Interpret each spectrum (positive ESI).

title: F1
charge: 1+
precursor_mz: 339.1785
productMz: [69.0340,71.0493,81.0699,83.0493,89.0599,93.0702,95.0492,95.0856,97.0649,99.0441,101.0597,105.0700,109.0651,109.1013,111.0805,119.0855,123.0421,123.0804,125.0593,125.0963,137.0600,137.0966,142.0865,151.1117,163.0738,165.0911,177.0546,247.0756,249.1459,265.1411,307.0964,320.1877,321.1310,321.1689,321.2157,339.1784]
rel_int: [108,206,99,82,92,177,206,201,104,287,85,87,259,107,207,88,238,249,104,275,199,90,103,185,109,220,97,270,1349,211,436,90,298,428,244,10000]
ion: ["C4H5O+","C4H7O+","C6H9+","C5H7O+","C4H9O2+","C7H9+","C6H7O+","C7H11+","C6H9O+","C5H7O2+","C5H9O2+","C8H9+","C7H9O+","C8H13+","C7H11O+","C9H11+","C5H8NaO2+","C8H11O+","C7H9O2+",null,"C8H9O2+","C9H13O+",null,"C10H15O+","C8H12NaO2+","C10H13O2+","C10H9O3+",null,"C13H22NaO3+","C13H22NaO4+",null,null,null,"C16H26NaO5+",null,"precursor"]
Assignment: Ion formula probably C16H28NaO6+. A better scan would help confirm this. Estimated probability 0.67. It comes off at 3.2 min.

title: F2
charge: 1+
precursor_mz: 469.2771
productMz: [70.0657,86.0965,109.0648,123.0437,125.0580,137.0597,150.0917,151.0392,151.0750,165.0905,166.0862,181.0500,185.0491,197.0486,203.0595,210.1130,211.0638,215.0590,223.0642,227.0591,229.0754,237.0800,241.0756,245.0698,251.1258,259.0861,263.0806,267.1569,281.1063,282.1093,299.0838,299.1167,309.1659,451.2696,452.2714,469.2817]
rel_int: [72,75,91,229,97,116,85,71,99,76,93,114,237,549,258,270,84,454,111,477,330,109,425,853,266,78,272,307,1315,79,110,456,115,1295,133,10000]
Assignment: By mass alone: 150.0917 C9H12NO+, 109.0648 C7H9O+, 86.0965 C5H12N+, 70.0657 C4H8N+. It comes off at 3.2 min.

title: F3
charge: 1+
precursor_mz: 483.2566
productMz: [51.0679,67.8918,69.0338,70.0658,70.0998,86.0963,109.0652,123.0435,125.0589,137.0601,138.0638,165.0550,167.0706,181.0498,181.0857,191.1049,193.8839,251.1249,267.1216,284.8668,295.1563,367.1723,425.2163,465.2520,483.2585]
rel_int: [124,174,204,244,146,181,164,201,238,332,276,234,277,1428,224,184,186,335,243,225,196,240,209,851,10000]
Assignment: By mass alone: 109.0652 C7H9O+, 86.0963 C5H12N+, 70.0658 C4H8N+, 69.0338 C4H5O+. Possible markers: 70.0658 (proline immonium). It comes off at 3.1 min.

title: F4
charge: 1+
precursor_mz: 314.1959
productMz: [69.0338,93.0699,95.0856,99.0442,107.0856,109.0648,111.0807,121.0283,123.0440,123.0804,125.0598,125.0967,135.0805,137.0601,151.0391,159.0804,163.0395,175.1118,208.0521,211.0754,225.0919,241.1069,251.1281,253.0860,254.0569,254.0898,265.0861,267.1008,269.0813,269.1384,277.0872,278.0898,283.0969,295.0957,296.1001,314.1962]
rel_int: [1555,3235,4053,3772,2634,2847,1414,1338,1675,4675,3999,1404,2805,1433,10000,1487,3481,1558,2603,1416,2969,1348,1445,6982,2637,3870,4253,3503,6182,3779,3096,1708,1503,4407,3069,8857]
ion: ["C4H5O+","C7H9+","C7H11+","C5H7O2+","C8H11+","C7H9O+","C7H11O+","C7H5O2+","C7H7O2+","C8H11O+","C7H9O2+",null,"C9H11O+","C8H9O2+","C8H7O3+","C11H11O+","C9H7O3+",null,null,null,null,"C12H17O5+","C14H19O4+",null,null,null,null,null,null,"C14H21O5+",null,null,null,null,null,"precursor"]
Assignment: Ion formula probably C16H28NO5+. Estimated probability 0.59. It comes off at 3.2 min.

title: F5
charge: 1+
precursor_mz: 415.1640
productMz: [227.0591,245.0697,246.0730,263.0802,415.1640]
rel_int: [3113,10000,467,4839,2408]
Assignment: Formula candidates: C17H27N4O6S+ (score 0.12, explains 95%). It comes off at 3.2 min.

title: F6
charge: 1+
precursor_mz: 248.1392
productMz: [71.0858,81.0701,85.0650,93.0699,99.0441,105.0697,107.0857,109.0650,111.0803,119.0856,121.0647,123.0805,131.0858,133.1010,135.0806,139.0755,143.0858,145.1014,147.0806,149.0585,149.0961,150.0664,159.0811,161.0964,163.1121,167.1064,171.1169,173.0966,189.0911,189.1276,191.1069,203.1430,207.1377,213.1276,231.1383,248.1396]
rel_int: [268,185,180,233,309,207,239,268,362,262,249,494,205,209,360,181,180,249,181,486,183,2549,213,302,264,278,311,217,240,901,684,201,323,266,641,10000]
ion: ["C5H11+","C6H9+","C5H9O+","C7H9+","C5H7O2+","C8H9+","C8H11+","C7H9O+","C7H11O+","C9H11+","C8H9O+","C8H11O+","C10H11+","C10H13+","C9H11O+","C8H11O2+","C11H11+","C11H13+","C10H11O+","C7H7N3O+•","C10H13O+","C7H8N3O+","C11H11O+","C11H13O+","C11H15O+","C10H15O2+",null,"C12H13O+","C12H13O2+",null,"C12H15O2+",null,"C11H17N3O+•",null,null,"precursor"]
Assignment: Tentatively 3,N4-4-Oxo-(2E)-nonenal-cytosine, CCCCCC(=O)Cc1cnc2cc[nH]c(=O)n12 (C13H17N3O2, [M+H]+). Estimated probability 0.52. It comes off at 3.2 min.
Ranked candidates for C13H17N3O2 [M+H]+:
  3,N4-4-Oxo-(2E)-nonenal-cytosine, CCCCCC(=O)Cc1cnc2cc[nH]c(=O)n12 (0.52)
  2-ethyl-N-(2-oxo-1,3-dihydrobenzimidazol-5-yl)butanamide, CCC(CC)C(=O)Nc1ccc2[nH]c(=O)[nH]c2c1 (0.04)
  not listed (0.44)

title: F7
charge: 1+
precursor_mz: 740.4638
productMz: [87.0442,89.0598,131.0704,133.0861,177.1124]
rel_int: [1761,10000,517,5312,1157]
ion: ["C4H7O2+","C4H9O2+","C6H11O3+","C6H13O3+","C8H17O4+"]
Assignment: Likely HO-PEG16-OH, OCCOCCOCCOCCOCCOCCOCCOCCOCCOCCOCCOCCOCCOCCOCCOCCO (C32H66O17, [M+NH4]+). Likely class: Organooxygen compounds. Estimated probability 0.84. It comes off at 3.2 min.
Ranked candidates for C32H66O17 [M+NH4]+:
  HO-PEG16-OH, OCCOCCOCCOCCOCCOCCOCCOCCOCCOCCOCCOCCOCCOCCOCCOCCO (0.84)
  not listed (0.16)

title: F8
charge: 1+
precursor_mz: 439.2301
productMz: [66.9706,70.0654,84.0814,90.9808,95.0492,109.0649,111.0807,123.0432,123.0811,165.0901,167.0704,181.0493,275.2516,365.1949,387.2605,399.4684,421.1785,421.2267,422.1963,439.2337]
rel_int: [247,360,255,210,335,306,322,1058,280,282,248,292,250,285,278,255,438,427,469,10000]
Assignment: By mass alone: 123.0811 C8H11O+, 111.0807 C7H11O+, 109.0649 C7H9O+, 95.0492 C6H7O+, 84.0814 C5H10N+, 70.0654 C4H8N+. Possible markers: 84.0814 (lysine or pipecolate immonium), 70.0654 (proline immonium). It comes off at 3.2 min.

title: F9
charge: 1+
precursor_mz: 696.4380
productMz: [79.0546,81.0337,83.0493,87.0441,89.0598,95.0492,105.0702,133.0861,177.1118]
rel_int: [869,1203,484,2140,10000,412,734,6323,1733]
ion: ["C6H7+","C5H5O+","C5H7O+","C4H7O2+","C4H9O2+","C6H7O+","C8H9+","C6H13O3+","C8H17O4+"]
Assignment: Tentatively HO-PEG15-OH, OCCOCCOCCOCCOCCOCCOCCOCCOCCOCCOCCOCCOCCOCCOCCO (C30H62O16, [M+NH4]+). Estimated probability 0.56. It comes off at 3.2 min.
Ranked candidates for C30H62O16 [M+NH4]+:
  HO-PEG15-OH, OCCOCCOCCOCCOCCOCCOCCOCCOCCOCCOCCOCCOCCOCCOCCO (0.56)
  not listed (0.44)

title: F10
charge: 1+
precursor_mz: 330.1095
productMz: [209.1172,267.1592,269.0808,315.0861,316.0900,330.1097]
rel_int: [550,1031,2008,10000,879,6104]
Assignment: Likely metal adduct ion. Estimated probability 0.59. It comes off at 3.2 min.

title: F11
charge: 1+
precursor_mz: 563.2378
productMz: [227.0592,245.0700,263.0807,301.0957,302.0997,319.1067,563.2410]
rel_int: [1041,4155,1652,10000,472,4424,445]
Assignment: Formula candidates: C27H41NaO9P+ (score 0.22, explains 100%). It comes off at 3.1 min.

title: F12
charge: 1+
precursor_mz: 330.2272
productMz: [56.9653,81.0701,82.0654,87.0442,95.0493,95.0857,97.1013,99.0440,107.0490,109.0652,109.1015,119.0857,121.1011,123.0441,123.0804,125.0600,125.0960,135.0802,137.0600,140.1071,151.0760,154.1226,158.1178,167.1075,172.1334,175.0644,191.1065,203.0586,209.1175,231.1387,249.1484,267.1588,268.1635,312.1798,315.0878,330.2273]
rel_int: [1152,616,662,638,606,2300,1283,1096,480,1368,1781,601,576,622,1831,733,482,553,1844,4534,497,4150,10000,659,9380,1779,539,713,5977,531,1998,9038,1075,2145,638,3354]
ion: [null,"C6H9+",null,"C4H7O2+","C6H7O+","C7H11+","C7H13+","C5H7O2+","C7H7O+","C7H9O+","C8H13+","C9H11+",null,"C7H7O2+","C8H11O+","C7H9O2+",null,"C9H11O+","C8H9O2+",null,"C9H11O2+","C9H16NO+","C8H16NO2+","C10H15O2+","C9H18NO2+",null,null,null,null,"C15H19O2+","C15H21O3+","C15H23O4+",null,null,null,"precursor"]
Assignment: Ion formula probably C17H32NO5+. A better scan would help confirm this. Estimated probability 0.86. It comes off at 3.1 min.

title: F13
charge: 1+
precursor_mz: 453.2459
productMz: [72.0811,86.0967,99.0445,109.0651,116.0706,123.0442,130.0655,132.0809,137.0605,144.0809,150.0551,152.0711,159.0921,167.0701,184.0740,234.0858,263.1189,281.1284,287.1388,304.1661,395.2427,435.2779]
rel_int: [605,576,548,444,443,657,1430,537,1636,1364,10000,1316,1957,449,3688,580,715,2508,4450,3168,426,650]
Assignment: By mass alone: 159.0921 C10H11N2+, 152.0711 C8H10NO2+, 144.0809 C10H10N+, 137.0605 C8H9O2+, 132.0809 C9H10N+, 130.0655 C9H8N+, 123.0442 C7H7O2+, 99.0445 C5H7O2+, 86.0967 C5H12N+, 72.0811 C4H10N+. Possible markers: 159.0921 (tryptophan immonium). Formula candidates: C20H33N6O6+ (score 0.13, explains 97%). It comes off at 3.1 min.

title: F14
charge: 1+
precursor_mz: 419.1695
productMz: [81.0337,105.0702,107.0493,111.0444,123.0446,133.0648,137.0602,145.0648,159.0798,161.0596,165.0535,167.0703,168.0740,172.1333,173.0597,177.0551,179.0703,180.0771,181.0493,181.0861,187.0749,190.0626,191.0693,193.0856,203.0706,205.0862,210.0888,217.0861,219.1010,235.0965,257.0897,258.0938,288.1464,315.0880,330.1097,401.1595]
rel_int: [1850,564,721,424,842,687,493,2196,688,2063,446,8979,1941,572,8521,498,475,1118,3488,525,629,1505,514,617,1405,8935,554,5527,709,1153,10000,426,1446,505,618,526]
ion: ["C5H5O+","C8H9+","C7H7O+","C6H7O2+","C7H7O2+","C9H9O+","C8H9O2+","C10H9O+","C11H11O+","C10H9O2+",null,"C9H11O3+",null,null,"C11H9O2+","C10H9O3+","C10H11O3+",null,"C9H9O4+","C10H13O3+","C12H11O2+","C11H10O3+•",null,"C11H13O3+","C12H11O3+","C12H13O3+",null,"C13H13O3+","C13H15O3+","C13H15O4+",null,null,null,"C17H15O6+",null,"C22H25O7+"]
Assignment: Composition C22H27O8+; not identified further. Estimated probability 1.00. It comes off at 3.2 min.

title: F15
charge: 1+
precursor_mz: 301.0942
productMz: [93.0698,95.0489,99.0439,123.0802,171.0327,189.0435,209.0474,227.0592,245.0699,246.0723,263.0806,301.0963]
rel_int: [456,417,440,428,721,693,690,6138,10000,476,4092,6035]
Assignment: Likely metal adduct ion. Estimated probability 0.64. It comes off at 3.1 min.

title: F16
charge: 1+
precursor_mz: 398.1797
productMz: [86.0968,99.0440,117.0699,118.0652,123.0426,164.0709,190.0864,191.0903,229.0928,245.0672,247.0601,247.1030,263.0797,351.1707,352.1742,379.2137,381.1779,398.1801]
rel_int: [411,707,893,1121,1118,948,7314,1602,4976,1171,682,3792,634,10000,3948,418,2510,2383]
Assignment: Ion formula probably C22H25N2O5+. The selected precursor is its M+1 isotope peak. It comes off at 3.3 min.

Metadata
Organism or sample type: Homo sapiens
Acquired on: Q Exactive
Run details: extract: 90% ethanol; method: C18 RP-UHPLC Q Exactive positive; swab type: S3; material: feces
Dataset: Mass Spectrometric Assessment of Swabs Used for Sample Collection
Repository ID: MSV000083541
